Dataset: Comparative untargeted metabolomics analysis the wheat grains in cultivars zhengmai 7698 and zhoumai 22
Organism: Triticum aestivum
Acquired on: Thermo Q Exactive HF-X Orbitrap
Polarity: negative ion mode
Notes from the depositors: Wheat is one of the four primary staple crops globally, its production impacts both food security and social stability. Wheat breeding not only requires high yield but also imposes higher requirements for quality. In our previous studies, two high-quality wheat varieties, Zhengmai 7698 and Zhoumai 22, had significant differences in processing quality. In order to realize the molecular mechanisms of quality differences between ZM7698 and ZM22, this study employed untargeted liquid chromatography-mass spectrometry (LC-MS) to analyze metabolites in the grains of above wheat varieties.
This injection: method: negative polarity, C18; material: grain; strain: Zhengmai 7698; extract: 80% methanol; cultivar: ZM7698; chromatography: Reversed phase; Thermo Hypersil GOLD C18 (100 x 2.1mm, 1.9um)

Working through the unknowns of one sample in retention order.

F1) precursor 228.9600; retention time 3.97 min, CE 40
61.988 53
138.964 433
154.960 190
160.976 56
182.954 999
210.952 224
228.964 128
Reads as inorganic or metal-containing ion. Estimated probability 0.80.

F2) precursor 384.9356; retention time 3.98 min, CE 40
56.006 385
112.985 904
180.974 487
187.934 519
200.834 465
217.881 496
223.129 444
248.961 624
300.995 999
Reads as inorganic or metal-containing ion. Estimated probability 0.65.

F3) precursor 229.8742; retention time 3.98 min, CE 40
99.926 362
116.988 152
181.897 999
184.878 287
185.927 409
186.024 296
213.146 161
Reads as inorganic or metal-containing ion. Estimated probability 0.80. The spectrum may be mixed.

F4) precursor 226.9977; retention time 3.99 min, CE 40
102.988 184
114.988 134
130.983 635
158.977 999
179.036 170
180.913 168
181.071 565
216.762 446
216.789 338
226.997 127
Reads as inorganic or metal-containing ion. Estimated probability 0.80. The spectrum may be mixed.

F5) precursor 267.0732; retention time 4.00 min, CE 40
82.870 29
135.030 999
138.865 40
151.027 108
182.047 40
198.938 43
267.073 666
Precursor loses C5H8O4 to 135.030. Candidate ion formulas, none certain: C10H11N4O5-, score 0.74.

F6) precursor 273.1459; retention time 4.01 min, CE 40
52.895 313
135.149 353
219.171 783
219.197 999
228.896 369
Ion formula probably C12H21N2O5-. Some main peaks are unassigned, so the spectrum may be mixed.

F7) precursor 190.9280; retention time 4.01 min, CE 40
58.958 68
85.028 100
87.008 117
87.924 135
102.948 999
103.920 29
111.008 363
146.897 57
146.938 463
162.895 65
Reads as inorganic or metal-containing ion. Estimated probability 0.80.

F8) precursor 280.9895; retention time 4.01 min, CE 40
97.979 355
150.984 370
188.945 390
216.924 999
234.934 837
Reads as inorganic or metal-containing ion. Estimated probability 0.65. The spectrum may be mixed.

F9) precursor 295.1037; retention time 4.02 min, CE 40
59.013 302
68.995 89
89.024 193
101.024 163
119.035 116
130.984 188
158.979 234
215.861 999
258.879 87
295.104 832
No confident match or formula.

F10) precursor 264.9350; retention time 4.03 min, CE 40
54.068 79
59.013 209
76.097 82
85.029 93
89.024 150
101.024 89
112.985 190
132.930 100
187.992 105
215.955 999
No annotation. The spectrum may be mixed.

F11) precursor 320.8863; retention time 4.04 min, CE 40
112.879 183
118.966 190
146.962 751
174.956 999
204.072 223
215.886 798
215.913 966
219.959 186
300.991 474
Reads as inorganic or metal-containing ion. Estimated probability 0.65.

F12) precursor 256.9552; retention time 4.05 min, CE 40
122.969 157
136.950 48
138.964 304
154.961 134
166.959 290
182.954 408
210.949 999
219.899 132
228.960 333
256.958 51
Reads as inorganic or metal-containing ion. Estimated probability 0.80.

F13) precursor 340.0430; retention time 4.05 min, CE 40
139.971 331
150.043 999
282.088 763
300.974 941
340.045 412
Ion formula probably C10H12ClN5NaO5-. This ion alone may not settle the call.

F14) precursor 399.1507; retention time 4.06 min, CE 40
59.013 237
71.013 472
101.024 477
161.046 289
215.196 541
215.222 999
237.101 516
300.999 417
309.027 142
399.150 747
No annotation.

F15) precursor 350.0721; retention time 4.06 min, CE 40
133.016 204
144.046 154
150.041 999 C5H4N5O-
215.167 46
215.227 79
282.085 700
300.986 60
340.372 53
350.074 78
Tentatively Guanosine, Nc1nc2c(ncn2C2OC(CO)C(O)C2O)c(=O)[nH]1 (C10H13N5O5, [M-H+HCOONa]-). Class: Purine nucleosides. This ion alone may not settle the call. Estimated probability 0.60.

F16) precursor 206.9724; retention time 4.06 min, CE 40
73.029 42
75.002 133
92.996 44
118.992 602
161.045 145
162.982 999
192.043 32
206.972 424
Precursor loses CO2 to 162.982.

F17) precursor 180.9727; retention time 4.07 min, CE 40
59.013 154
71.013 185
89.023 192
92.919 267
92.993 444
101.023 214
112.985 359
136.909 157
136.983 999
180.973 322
Reads as inorganic or metal-containing ion. Estimated probability 0.80.

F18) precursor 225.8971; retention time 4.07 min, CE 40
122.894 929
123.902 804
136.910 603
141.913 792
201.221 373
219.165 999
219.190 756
Reads as inorganic or metal-containing ion. This scan alone may not settle the call. Estimated probability 0.78.

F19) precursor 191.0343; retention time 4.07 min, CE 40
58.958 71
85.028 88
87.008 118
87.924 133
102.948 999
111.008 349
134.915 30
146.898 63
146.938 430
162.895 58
Reads as inorganic or metal-containing ion. Estimated probability 0.80. The spectrum may be mixed.

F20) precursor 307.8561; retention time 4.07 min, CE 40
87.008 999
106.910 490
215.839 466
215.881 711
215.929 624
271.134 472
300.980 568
Reads as inorganic or metal-containing ion. Estimated probability 0.65. The spectrum may be mixed.

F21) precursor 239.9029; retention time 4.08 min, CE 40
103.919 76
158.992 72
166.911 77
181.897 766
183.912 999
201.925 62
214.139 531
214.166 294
Reads as inorganic or metal-containing ion. Estimated probability 0.80.

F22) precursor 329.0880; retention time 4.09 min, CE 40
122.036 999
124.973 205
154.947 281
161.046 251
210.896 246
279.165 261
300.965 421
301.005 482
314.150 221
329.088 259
Ion formula probably C14H17O9-. This scan alone may not settle the call. Some main peaks are unassigned, so the spectrum may be mixed.

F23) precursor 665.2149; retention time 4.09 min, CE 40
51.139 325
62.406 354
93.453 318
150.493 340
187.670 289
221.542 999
Ion formula probably C24H41O21-. This scan alone may not settle the call. Some main peaks are unassigned, so the spectrum may be mixed.

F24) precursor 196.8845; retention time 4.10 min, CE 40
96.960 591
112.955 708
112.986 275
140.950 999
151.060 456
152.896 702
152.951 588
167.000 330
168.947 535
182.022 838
Reads as inorganic or metal-containing ion. Estimated probability 0.80. The spectrum may be mixed.

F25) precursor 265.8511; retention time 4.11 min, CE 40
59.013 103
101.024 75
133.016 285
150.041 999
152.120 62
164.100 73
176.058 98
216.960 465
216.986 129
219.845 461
No confident match or formula. The spectrum may be mixed.

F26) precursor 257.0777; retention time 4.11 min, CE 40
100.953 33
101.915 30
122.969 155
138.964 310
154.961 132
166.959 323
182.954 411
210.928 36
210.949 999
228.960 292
Reads as inorganic or metal-containing ion. Estimated probability 0.80. The spectrum may be mixed.

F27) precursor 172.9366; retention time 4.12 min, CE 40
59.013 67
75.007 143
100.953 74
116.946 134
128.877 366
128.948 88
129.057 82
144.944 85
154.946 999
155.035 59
Reads as inorganic or metal-containing ion. Estimated probability 0.80. The spectrum may be mixed.

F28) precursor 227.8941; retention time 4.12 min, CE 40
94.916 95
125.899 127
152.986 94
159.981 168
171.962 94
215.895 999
Reads as inorganic or metal-containing ion. Estimated probability 0.65.

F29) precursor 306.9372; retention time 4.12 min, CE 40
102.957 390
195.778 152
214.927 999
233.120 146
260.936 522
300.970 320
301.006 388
Reads as inorganic or metal-containing ion. Estimated probability 0.80. The spectrum may be mixed.

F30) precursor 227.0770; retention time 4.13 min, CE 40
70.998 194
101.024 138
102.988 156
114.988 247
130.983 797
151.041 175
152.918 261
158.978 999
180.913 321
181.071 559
Reads as metal adduct ion. Estimated probability 0.51. The spectrum may be mixed.
